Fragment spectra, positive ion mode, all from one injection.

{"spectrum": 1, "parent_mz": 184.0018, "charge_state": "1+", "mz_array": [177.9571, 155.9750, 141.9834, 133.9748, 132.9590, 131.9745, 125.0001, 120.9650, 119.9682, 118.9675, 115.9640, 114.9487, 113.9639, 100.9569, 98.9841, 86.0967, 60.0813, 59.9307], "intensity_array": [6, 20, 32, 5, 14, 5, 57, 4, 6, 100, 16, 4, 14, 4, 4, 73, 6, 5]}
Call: Reads as inorganic or metal-containing ion. Observed at 485 s.

{"spectrum": 2, "parent_mz": 194.1176, "charge_state": "1+", "mz_array": [194.1179, 135.0443, 111.9687, 58.0657], "intensity_array": [100, 64, 2, 25], "ion": ["C11H16NO2+ precursor", "C8H7O2+ (loss of C3H9N)", "", "C3H8N+ (loss of C8H8O2)"]}
Call: Tentatively (4-carboxyphenyl)methyl-trimethylazanium, C[N+](C)(C)Cc1ccc(C(=O)O)cc1 (C11H16NO2, [M]+). Observed at 512 s.
Candidates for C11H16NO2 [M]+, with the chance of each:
(4-carboxyphenyl)methyl-trimethylazanium, C[N+](C)(C)Cc1ccc(C(=O)O)cc1: 0.58
(3-carboxyphenyl)methyl-trimethylazanium, C[N+](C)(C)Cc1cccc(C(=O)O)c1: 0.06
not listed: 0.36

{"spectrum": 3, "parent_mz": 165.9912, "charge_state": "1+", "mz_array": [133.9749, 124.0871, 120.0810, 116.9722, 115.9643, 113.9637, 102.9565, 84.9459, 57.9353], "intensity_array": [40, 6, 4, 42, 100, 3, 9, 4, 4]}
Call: Reads as inorganic or metal-containing ion. Observed at 509 s.

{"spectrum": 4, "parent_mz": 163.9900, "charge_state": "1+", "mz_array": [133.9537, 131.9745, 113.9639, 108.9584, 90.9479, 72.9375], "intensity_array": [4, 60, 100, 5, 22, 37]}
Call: Reads as inorganic or metal-containing ion. Observed at 512 s.

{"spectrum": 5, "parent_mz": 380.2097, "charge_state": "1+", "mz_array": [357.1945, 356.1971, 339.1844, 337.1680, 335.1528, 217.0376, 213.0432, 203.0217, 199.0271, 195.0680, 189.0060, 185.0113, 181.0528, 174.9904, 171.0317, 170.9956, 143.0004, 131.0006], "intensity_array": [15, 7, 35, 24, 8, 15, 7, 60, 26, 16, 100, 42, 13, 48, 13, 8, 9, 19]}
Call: Reads as metal adduct ion. Observed at 491 s.

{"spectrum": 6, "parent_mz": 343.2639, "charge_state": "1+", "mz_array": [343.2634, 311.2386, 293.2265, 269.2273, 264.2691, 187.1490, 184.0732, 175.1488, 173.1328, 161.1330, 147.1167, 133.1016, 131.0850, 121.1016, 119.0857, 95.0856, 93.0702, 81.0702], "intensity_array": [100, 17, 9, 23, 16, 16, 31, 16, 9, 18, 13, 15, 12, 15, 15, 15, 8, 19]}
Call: Precursor loses CH4O to 311.2386. By mass alone: 173.1328 C13H17+, 161.1330 C12H17+, 147.1167 C11H15+, 133.1016 C10H13+, 121.1016 C9H13+, 119.0857 C9H11+, 95.0856 C7H11+, 93.0702 C7H9+, 81.0702 C6H9+. Formula: undetermined. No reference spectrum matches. Observed at 508 s.

{"spectrum": 7, "parent_mz": 409.2723, "charge_state": "1+", "mz_array": [280.8255, 169.0266, 113.0001, 97.1015, 83.0860, 81.0702, 80.0963, 69.0705, 57.0703, 57.0342], "intensity_array": [4, 100, 90, 6, 17, 6, 4, 6, 7, 13], "ion": ["", "C4H10O5P+", "CH6O4P+", "C7H13+", "C6H11+", "C6H9+", "", "C5H9+", "C4H9+", "C3H5O+"]}
Call: Ion C20H42O6P+, likely [M+H]+ of C20H41O6P; structure open. Observed at 501 s.
Candidates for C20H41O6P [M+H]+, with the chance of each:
CCCCCCCCCCCCCCCC1OCC(COP(=O)(O)OC)O1 (in silico): 0.19
not listed: 0.81

{"spectrum": 8, "parent_mz": 457.2692, "charge_state": "1+", "mz_array": [457.2704, 363.2866, 191.0081, 116.1401], "intensity_array": [100, 8, 22, 6], "ion": ["C22H43NaO6P+ precursor", "C21H40NaO3+ (loss of CH3O3P)", "C4H9NaO5P+", ""]}
Call: Tentative composition C22H43NaO6P+. Observed at 485 s.
Candidates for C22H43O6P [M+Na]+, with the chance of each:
(4-octadecanoyloxy-3-oxobutyl)phosphonic acid, CCCCCCCCCCCCCCCCCC(=O)OCC(=O)CCP(=O)(O)O: 0.22
CCC(=O)CCCCCCCCCCCCCCCOC1COP(=O)(O)CC1O: 0.06
not listed: 0.72

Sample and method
Species: Mus musculus
Acquired on: Q Exactive
Extract: methanol-water (1:1)
Method: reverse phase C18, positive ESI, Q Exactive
Title: ABX 3D Mouse Plates 1-16
Accession: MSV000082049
